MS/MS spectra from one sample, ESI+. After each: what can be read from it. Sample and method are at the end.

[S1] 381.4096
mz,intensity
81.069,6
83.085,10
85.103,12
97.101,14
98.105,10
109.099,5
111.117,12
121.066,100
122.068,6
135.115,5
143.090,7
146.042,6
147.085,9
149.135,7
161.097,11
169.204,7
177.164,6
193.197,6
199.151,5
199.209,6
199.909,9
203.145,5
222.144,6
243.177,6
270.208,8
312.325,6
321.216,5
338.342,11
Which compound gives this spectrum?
Fragments with one fitting formula: 111.117 C8H15+, 97.101 C7H13+, 83.085 C6H11+, 81.069 C6H9+. It comes off at 544 s.

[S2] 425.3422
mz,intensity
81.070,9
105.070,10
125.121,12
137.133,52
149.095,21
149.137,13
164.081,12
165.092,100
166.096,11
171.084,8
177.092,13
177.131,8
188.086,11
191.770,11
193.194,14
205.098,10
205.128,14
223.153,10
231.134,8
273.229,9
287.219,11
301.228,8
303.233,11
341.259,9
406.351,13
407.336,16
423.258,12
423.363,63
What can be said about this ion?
Fragments with one fitting formula: 105.070 C8H9+, 81.070 C6H9+. It comes off at 551 s.

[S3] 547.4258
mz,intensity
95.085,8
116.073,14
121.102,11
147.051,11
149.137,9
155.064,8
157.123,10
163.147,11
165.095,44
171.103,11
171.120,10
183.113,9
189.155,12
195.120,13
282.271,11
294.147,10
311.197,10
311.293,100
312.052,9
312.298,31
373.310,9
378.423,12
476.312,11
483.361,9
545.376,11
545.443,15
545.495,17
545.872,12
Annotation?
Fragments with one fitting formula: 163.147 C12H19+, 95.085 C7H11+. It comes off at 518 s.

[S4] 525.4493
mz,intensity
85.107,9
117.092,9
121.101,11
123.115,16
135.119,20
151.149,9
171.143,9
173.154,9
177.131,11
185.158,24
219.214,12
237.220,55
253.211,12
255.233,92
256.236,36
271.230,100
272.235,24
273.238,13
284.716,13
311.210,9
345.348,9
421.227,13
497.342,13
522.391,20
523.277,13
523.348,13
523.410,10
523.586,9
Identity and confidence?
Fragments with one fitting formula: 173.154 C10H21O2+, 121.101 C9H13+, 117.092 C6H13O2+. It comes off at 519 s.

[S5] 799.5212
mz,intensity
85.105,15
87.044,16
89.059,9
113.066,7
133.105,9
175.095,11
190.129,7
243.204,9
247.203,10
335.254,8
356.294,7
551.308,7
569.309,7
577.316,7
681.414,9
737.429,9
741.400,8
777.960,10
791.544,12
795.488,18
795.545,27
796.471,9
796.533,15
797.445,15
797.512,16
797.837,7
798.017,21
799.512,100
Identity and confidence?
Fragments with one fitting formula: 89.059 C4H9O2+, 87.044 C4H7O2+. It comes off at 404 s.

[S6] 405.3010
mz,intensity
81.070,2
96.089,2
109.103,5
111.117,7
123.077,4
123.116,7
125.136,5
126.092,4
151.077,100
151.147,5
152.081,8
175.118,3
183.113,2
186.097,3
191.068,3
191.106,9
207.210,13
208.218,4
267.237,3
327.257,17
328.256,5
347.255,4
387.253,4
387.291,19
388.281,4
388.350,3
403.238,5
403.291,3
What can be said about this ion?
Ion formula probably C25H41O4+. Much of the strong signal is not assigned to this ion. It comes off at 410 s.

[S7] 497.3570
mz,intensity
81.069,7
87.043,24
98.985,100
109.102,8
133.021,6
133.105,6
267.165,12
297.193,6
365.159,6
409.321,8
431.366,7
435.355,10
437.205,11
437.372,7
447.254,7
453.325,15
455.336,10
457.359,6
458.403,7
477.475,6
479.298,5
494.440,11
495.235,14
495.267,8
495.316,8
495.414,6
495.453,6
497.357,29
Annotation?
Fragments with one fitting formula: 87.043 C4H7O2+, 81.069 C6H9+. It comes off at 564 s.

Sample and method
Organism or sample type: Homo sapiens
Acquired on: maXis impact HD
This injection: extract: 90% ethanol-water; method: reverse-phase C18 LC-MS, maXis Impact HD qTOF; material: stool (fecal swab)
Title: American Gut Phase 1 - Metabolomics
Tags: human, stool, fecal, metabolome
